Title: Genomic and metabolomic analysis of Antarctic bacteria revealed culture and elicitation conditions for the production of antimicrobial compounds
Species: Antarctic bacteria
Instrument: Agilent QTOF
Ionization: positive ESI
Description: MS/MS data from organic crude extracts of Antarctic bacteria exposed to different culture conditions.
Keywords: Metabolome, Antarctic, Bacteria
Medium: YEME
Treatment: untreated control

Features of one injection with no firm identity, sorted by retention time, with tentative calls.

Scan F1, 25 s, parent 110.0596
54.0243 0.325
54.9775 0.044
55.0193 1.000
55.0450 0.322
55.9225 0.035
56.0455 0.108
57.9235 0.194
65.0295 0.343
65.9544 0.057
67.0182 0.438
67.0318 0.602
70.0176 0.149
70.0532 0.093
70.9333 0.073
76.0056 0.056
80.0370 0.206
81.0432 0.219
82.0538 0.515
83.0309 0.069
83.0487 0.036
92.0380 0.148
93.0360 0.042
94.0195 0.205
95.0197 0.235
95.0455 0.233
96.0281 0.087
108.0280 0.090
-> Composition C6H8NO+; not identified further.

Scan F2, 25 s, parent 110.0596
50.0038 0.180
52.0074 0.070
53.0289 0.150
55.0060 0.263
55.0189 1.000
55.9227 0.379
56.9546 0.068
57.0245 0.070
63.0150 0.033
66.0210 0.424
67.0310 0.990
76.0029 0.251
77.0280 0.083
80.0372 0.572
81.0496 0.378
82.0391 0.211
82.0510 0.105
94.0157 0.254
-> Composition C6H8NO+; not identified further. A better scan would help confirm this. Much of the strong signal is not assigned to this ion.

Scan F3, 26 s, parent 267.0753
176.0503 0.023 C8H11NNaS+ (loss of C2H5NO3)
202.0975 0.008
203.0781 0.213 C9H12N2NaO2+ (loss of CH4OS)
204.0803 0.027
205.0894 0.012
206.0958 0.006
207.9848 0.014
221.1306 0.006
251.0581 0.020
267.0765 1.000 precursor
-> Best ion formula, uncertain: C10H16N2NaO3S+. Estimated probability 0.70.
Ranked candidates for C10H16N2O3S [M+Na]+: Cyclo(L-Pro-OMet), C[S+]([O-])CCC1NC(=O)C2CCCN2C1=O 0.41; not listed 0.59

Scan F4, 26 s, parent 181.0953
70.0639 0.446 C4H8N+ (loss of C5H5NO2)
71.0440 0.077
71.0671 0.017
80.0462 0.093
82.0613 0.045
83.0474 0.018
84.0442 0.102 C4H6NO+ (loss of C5H7NO)
97.0852 0.052
99.0964 0.023
103.9354 0.016
108.0750 0.028
125.0689 0.807 C6H9N2O+ (loss of C3H4O)
126.0789 0.030
128.0865 0.019
136.0720 0.032
153.0610 0.054
153.0989 0.173
154.0667 0.054
155.1131 0.035
181.0961 1.000 precursor
-> Composition C9H13N2O2+; not identified further. A better scan would help confirm this. Estimated probability 0.98.

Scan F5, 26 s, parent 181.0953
54.0446 0.031
55.9340 0.076
56.0471 0.091
57.0307 0.039
58.0617 0.040
68.0480 0.100 C4H6N+ (loss of C5H7NO2)
69.0302 0.058
70.0640 1.000 C4H8N+ (loss of C5H5NO2)
71.0669 0.102
72.0794 0.088 C4H10N+ (loss of C5H3NO2)
82.0608 0.031
83.0450 0.043
84.0403 0.091
85.0463 0.132
93.0553 0.028
96.0816 0.041 C6H10N+ (loss of C3H3NO2)
97.0859 0.076
98.0546 0.021
125.0671 0.216
140.0750 0.038
168.0635 0.052
-> Composition C9H13N2O2+; not identified further. A better scan would help confirm this. Estimated probability 0.93.

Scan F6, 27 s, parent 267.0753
81.0311 0.273 C3H6NaO+ (loss of C7H10N2O2S)
84.9564 0.170
122.0665 0.149
126.0985 0.134
136.0612 0.916
150.0656 0.222
166.0227 0.059
168.0777 0.217
176.0483 1.000 C8H11NNaS+ (loss of C2H5NO3)
184.8714 0.145
195.0546 0.092 C7H12N2NaOS+ (loss of C3H4O2)
198.0709 0.051
199.0626 0.287
201.8676 0.088
203.0750 0.833 C9H15O3S+ (loss of CHN2Na)
203.0941 0.514
208.9959 0.078
211.1471 0.538
222.0145 0.315
238.0997 0.277
247.0034 0.319
251.1246 0.219
252.0567 0.393
267.0784 0.533 precursor
-> Best ion formula, uncertain: C10H16N2NaO3S+. A better scan would help confirm this. Estimated probability 0.69.
Ranked candidates for C10H16N2O3S [M+Na]+: Cyclo(L-Pro-OMet), C[S+]([O-])CCC1NC(=O)C2CCCN2C1=O 0.26; not listed 0.74

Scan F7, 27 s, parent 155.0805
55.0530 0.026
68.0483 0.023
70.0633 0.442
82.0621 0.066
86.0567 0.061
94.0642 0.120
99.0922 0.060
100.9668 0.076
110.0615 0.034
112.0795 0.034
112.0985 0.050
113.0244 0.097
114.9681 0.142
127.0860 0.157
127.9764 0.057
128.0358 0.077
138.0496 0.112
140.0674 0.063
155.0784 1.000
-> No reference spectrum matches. No formula scored well. Precursor loses CO to 127.0860. Small ions: 99.0922 C5H11N2+, 70.0633 C4H8N+, 55.0530 C4H7+.

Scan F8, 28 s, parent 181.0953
54.0311 0.416
55.0525 0.258 C4H7+ (loss of C5H6N2O2)
56.0094 0.132
58.0653 0.179 C3H8N+ (loss of C6H5NO2)
60.9567 0.127
68.0485 1.000 C4H6N+ (loss of C5H7NO2)
70.0643 0.731 C4H8N+ (loss of C5H5NO2)
71.0675 0.107
72.0423 0.352
80.0492 0.077 C5H6N+ (loss of C4H7NO2)
82.0637 0.259 C5H8N+ (loss of C4H5NO2)
82.9578 0.154
84.0460 0.239
85.0274 0.103 C4H5O2+ (loss of C5H8N2)
86.0563 0.367
92.0292 0.130
93.0567 0.081
94.0274 0.312 C5H4NO+ (loss of C4H9NO)
96.0423 0.128
109.9990 0.086
110.0570 0.118
121.0762 0.270 C7H9N2+ (loss of C2H4O2)
122.0560 0.265
124.0425 0.103
125.0683 0.114
126.0563 0.088
138.0521 0.082
154.0560 0.077
-> Best ion formula, uncertain: C9H13N2O2+. Estimated probability 0.57.
